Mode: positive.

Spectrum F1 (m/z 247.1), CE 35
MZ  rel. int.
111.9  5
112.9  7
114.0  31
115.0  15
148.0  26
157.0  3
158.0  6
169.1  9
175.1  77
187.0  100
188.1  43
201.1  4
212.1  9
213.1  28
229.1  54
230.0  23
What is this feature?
Tentative composition C9H19N4O4+. This spectrum alone may not be enough to confirm it. Elutes at 1125 s.

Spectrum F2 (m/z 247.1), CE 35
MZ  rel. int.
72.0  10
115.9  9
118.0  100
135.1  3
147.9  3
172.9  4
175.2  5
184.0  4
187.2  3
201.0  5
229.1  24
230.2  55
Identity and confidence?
Tentative composition C10H19N2O5+. This spectrum alone may not be enough to confirm it. Elutes at 989 s.

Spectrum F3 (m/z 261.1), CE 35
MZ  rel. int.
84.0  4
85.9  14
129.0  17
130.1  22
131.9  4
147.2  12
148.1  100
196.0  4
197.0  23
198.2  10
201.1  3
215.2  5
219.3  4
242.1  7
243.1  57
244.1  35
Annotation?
Tentative composition C11H21N2O5+. This spectrum alone may not be enough to confirm it. Confidence 0.81. Elutes at 1133 s.

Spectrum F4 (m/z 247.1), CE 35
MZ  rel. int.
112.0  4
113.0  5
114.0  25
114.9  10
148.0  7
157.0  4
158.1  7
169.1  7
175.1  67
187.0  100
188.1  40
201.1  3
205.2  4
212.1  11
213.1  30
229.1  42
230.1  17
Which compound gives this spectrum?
Tentative composition C9H19N4O4+. This spectrum alone may not be enough to confirm it. Elutes at 1123 s.

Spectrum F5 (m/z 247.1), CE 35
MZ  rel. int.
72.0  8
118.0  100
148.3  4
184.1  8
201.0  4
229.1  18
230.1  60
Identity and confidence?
Tentative composition C10H19N2O5+. This spectrum alone may not be enough to confirm it. Confidence 0.69. Elutes at 961 s.

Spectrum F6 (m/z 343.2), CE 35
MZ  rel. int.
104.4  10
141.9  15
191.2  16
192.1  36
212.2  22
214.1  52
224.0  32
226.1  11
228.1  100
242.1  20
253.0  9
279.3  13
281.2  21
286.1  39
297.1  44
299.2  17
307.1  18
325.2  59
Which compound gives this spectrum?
Tentative composition C15H27N4O5+. This spectrum alone may not be enough to confirm it. Elutes at 836 s.

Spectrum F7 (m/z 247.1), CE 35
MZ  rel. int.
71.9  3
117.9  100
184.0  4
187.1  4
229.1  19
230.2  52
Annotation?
Tentative composition C10H19N2O5+. This spectrum alone may not be enough to confirm it. Elutes at 940 s.

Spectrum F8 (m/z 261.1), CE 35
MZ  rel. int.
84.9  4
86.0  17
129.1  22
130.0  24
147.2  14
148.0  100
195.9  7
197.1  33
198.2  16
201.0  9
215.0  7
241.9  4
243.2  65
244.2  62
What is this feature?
Tentative composition C11H21N2O5+. This spectrum alone may not be enough to confirm it. Elutes at 1131 s.

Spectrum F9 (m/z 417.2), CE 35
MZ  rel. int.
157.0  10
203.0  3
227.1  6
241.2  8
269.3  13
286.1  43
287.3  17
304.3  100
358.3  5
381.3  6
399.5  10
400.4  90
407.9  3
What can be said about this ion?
Tentative composition C17H33N6O6+. This spectrum alone may not be enough to confirm it. Elutes at 805 s.

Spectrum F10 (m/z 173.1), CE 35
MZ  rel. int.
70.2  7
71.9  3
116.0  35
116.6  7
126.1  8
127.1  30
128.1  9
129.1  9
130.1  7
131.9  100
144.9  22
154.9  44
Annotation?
Tentative composition C8H17N2O2+. This spectrum alone may not be enough to confirm it. Elutes at 942 s.

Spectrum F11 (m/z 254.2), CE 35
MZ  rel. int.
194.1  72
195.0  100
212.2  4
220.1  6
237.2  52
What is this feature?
Tentative composition C11H20N5O2+. This spectrum alone may not be enough to confirm it. Elutes at 826 s.

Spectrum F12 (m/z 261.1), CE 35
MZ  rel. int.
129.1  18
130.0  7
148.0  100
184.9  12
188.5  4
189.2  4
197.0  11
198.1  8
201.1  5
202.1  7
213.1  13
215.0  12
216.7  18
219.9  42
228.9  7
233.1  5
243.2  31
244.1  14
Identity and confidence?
Tentative composition C11H21N2O5+. This spectrum alone may not be enough to confirm it. Elutes at 816 s.

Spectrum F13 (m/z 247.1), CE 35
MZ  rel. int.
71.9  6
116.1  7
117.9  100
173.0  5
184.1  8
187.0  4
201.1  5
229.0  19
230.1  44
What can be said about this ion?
Tentative composition C10H19N2O5+. This spectrum alone may not be enough to confirm it. Elutes at 991 s.

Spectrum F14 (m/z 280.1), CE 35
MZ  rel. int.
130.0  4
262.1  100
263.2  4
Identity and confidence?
Tentative composition C11H22NO7+. This spectrum alone may not be enough to confirm it. Confidence 0.64. Elutes at 789 s.

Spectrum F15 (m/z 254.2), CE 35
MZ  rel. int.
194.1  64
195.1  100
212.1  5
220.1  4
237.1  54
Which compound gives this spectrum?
Tentative composition C11H20N5O2+. This spectrum alone may not be enough to confirm it. Elutes at 801 s.

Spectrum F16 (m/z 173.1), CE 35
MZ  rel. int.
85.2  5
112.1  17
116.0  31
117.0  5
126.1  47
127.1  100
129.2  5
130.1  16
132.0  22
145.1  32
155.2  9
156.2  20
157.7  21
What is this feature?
Tentative composition C8H17N2O2+. This spectrum alone may not be enough to confirm it. The spectrum may be mixed. Elutes at 815 s.

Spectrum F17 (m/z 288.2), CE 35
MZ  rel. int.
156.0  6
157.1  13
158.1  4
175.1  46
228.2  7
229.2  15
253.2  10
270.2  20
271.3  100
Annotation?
Tentative composition C12H26N5O3+. This spectrum alone may not be enough to confirm it. Elutes at 1129 s.

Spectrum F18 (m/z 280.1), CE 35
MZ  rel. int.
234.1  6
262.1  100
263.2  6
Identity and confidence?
Tentative composition C11H22NO7+. This spectrum alone may not be enough to confirm it. Elutes at 1118 s.

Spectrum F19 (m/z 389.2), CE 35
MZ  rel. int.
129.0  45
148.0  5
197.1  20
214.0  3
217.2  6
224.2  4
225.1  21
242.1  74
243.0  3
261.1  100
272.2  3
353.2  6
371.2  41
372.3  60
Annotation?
Tentative composition C17H33N4O6+. This spectrum alone may not be enough to confirm it. Elutes at 783 s.

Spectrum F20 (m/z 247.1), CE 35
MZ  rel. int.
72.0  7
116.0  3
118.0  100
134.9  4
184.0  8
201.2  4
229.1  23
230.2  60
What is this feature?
Tentative composition C10H19N2O5+. This spectrum alone may not be enough to confirm it. Elutes at 914 s.

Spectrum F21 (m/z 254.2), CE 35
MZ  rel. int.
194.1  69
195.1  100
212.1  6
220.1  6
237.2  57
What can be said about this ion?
Tentative composition C11H20N5O2+. This spectrum alone may not be enough to confirm it. Elutes at 803 s.

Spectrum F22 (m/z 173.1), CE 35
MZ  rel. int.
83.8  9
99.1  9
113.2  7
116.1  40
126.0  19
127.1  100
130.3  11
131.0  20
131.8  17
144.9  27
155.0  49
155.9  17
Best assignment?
Tentative composition C8H17N2O2+. This spectrum alone may not be enough to confirm it. The spectrum may be mixed. Elutes at 836 s.

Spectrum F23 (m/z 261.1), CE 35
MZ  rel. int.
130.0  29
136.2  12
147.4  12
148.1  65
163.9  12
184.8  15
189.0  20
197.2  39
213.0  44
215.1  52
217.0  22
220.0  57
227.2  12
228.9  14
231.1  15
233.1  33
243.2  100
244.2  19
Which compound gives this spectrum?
Tentative composition C11H21N2O5+. This spectrum alone may not be enough to confirm it. Elutes at 813 s.

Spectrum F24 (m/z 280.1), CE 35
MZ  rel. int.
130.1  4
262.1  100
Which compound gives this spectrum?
Tentative composition C11H22NO7+. This spectrum alone may not be enough to confirm it. Elutes at 790 s.

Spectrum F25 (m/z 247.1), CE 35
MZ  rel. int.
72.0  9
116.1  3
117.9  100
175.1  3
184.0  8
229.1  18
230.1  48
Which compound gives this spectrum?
Tentative composition C10H19N2O5+. This spectrum alone may not be enough to confirm it. Elutes at 937 s.

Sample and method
Listed for the study as a whole: food metagenome, blank sample
MS platform: LTQ-FT (Thermo Fisher Scientific)
Run details: organism: food metagenome; food: Cheese (Parmesan)
Title: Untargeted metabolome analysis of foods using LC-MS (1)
